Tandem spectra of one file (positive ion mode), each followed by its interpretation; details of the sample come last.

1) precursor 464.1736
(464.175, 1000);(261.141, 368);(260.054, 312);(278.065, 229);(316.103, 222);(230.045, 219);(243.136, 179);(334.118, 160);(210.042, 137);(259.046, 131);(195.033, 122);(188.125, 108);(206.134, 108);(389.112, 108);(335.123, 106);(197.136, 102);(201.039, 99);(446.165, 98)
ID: Losses from the precursor: H2O to 446.165. Retention time: 0.8 min.

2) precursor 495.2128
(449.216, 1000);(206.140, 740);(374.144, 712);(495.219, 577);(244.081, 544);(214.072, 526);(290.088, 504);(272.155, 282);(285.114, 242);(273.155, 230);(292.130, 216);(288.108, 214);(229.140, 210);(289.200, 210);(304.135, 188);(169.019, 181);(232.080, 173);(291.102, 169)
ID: Losses from the precursor: C8H13NO5 to 292.130. Retention time: 0.9 min.

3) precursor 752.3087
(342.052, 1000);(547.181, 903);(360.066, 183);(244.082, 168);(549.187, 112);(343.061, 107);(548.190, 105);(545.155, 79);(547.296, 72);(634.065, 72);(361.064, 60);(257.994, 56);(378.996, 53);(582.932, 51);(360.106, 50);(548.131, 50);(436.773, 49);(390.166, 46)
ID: Candidate ion formulas, none certain: C29H55NO19P+, score 0.11. Retention time: 1.0 min.

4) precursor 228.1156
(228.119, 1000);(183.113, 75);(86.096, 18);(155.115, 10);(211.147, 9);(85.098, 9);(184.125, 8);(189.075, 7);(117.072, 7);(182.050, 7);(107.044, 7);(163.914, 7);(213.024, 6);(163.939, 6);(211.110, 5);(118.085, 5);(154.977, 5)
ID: Losses from the precursor: CO2 to 184.125. By mass alone: 86.096 C5H12N+. Retention time: 1.1 min.

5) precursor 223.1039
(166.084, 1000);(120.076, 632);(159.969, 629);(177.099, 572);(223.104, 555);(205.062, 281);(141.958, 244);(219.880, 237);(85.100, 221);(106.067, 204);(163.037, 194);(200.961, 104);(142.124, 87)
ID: Losses from the precursor: CH2O2 to 177.099. By mass alone: 85.100 C6H13+. Retention time: 1.1 min.

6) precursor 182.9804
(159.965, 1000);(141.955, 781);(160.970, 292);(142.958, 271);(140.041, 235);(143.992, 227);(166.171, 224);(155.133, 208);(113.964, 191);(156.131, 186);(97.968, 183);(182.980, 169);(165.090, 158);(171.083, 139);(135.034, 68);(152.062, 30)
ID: Reads as inorganic or metal-containing ion. This scan alone may not settle the call. Retention time: 1.2 min.

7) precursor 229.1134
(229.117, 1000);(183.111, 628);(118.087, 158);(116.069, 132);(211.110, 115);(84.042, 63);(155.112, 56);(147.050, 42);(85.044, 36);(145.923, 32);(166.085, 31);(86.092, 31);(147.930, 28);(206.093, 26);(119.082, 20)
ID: By mass alone: 116.069 C5H10NO2+. Retention time: 1.5 min.

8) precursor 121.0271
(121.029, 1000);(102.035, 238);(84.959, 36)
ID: Tentative composition C7H5O2+. This ion alone may not settle the call. Retention time: 1.6 min.

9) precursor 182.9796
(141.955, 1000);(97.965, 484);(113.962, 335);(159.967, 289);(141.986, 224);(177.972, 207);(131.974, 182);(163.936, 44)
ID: Reads as inorganic or metal-containing ion. Retention time: 1.8 min.

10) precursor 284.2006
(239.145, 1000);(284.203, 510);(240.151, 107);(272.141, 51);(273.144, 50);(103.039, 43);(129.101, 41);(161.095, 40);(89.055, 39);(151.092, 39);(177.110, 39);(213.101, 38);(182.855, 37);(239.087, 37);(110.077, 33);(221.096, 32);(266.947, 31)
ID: Candidate ion formulas, none certain: C19H26NO+, score 0.58. If right, neutral C19H25NO, [M+H]+. Under C19H26NO+: main product ions: 239.145 C17H19O+, 161.095 C11H13O+. Retention time: 1.8 min.

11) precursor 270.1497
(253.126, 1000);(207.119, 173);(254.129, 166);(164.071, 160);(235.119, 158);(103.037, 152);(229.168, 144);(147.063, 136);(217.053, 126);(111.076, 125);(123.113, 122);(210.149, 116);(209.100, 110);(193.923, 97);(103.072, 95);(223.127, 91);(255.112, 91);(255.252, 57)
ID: Candidate ion formulas, none certain: C14H24NO2S+, score 0.13. Retention time: 1.9 min.

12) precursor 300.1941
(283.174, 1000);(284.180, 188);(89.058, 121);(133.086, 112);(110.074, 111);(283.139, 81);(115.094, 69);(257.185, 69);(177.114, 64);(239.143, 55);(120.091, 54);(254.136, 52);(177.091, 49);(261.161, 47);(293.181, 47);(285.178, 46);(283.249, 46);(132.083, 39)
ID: Tentative composition C19H26NO2+. Some main peaks are unassigned, so the spectrum may be mixed. Retention time: 2.0 min.

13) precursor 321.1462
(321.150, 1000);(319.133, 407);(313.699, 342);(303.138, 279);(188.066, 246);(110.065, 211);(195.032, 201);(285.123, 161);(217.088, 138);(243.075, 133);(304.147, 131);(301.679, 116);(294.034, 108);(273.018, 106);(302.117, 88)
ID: Losses from the precursor: H2O to 303.138, 2 H2O to 285.123. Retention time: 2.0 min.

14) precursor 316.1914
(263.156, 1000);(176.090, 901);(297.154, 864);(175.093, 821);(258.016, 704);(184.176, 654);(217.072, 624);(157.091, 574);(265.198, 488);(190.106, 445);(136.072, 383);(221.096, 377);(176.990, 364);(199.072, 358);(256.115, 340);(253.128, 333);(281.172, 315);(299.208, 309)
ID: Tentative composition C19H26NO3+. This scan alone may not settle the call. Some main peaks are unassigned, so the spectrum may be mixed. Retention time: 2.0 min.

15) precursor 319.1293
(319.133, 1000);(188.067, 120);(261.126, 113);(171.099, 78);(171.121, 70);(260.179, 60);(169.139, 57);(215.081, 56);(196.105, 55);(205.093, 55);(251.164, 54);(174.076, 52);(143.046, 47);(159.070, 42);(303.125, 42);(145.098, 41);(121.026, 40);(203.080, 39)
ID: Tentative composition C19H20NaO3+. This ion alone may not settle the call. Retention time: 2.1 min.

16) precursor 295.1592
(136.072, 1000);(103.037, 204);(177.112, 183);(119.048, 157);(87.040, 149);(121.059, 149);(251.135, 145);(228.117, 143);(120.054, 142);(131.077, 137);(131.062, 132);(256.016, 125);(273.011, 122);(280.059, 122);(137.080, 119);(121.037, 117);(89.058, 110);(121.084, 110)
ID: By mass alone: 121.084 C5H13O3+, 103.037 C4H7O3+, 89.058 C4H9O2+. Candidate ion formulas, none certain: C10H23N4O6+, score 0.13. Retention time: 2.2 min.

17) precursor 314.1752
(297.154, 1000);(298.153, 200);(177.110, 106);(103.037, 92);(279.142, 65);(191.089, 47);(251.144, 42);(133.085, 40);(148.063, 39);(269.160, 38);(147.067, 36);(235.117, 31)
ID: The ion is C19H24NO3+. Some main peaks are unassigned, so the spectrum may be mixed. Retention time: 2.2 min.

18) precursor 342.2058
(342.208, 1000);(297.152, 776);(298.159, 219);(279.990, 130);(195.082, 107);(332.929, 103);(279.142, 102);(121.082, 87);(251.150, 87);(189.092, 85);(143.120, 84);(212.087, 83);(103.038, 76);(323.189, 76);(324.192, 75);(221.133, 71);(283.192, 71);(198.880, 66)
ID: By mass alone: 143.120 C7H15N2O+, 103.038 C4H7O3+. Retention time: 2.2 min.

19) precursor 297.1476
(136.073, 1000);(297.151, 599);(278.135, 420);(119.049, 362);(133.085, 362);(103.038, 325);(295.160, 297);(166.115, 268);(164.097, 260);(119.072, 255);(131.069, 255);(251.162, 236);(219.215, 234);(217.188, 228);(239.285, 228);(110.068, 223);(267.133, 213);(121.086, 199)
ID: Tentative composition C19H21O3+. This ion alone may not settle the call. Some main peaks are unassigned, so the spectrum may be mixed. Retention time: 2.2 min.

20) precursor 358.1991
(341.177, 1000) "C21H25O4+ (NH3 lost)";(177.110, 190);(313.183, 139) "C20H25O3+ (CH3NO lost)";(103.036, 129);(342.191, 105);(256.048, 104);(296.187, 102);(201.117, 99);(135.090, 97);(121.090, 93);(175.097, 92) "C8H15O4+";(230.120, 91);(158.113, 89);(253.165, 87);(129.097, 86);(323.174, 84);(350.151, 80);(254.122, 79)
ID: Tentative composition C21H28NO4+. This scan alone may not settle the call. Retention time: 2.2 min.

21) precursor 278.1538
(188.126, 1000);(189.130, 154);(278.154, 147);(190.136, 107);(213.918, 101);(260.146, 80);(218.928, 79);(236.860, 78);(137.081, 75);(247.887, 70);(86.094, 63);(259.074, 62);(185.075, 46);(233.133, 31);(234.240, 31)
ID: Candidate ion formulas, none certain: C11H24N3O3S+, score 0.55; C12H25NO4P+, score 0.14. If right, neutral C11H23N3O3S, [M+H]+. Under C11H24N3O3S+: fragment formulas: 190.136 C8H20N3S+, 188.126 C9H18NO3+, 185.075 C8H13N2OS+, 86.094 C5H12N+. Retention time: 2.2 min.

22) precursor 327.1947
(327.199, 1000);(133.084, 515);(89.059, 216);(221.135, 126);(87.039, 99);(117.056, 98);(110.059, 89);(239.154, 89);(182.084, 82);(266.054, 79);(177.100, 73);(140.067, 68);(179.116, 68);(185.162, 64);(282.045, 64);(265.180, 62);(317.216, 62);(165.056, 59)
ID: Tentative composition C18H31O3S+. This scan alone may not settle the call. Retention time: 2.2 min.

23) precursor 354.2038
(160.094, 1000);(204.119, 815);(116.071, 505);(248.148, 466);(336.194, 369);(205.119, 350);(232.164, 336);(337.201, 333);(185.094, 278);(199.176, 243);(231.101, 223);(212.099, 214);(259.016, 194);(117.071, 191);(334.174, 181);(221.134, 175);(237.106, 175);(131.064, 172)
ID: Losses from the precursor: H2O to 336.194. By mass alone: 116.071 C5H10NO2+. Retention time: 2.2 min.

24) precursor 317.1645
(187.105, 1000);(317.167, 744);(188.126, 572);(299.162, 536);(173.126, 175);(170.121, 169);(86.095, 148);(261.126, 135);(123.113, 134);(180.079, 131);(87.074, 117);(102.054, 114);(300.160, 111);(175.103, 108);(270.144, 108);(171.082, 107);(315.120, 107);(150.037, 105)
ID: By mass alone: 102.054 C4H8NO2+, 86.095 C5H12N+. Retention time: 2.3 min.

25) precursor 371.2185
(371.218, 1000) "C21H32NaO4+ precursor";(133.085, 352);(177.111, 231);(89.056, 194);(241.151, 146);(327.199, 72);(132.102, 47);(353.212, 37) "C21H30NaO3+ (H2O lost)";(229.121, 36);(221.140, 36);(269.145, 33);(341.260, 31);(369.196, 30);(116.070, 29);(131.060, 29);(337.199, 29);(247.105, 28);(117.060, 27)
ID: Tentative composition C21H32NaO4+. This ion alone may not settle the call. Retention time: 2.4 min.

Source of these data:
Organism: Homo sapiens
Instrument: maXis
Preparation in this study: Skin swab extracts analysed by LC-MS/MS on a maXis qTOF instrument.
This injection: material: skin swab extract
Title: skin swabs
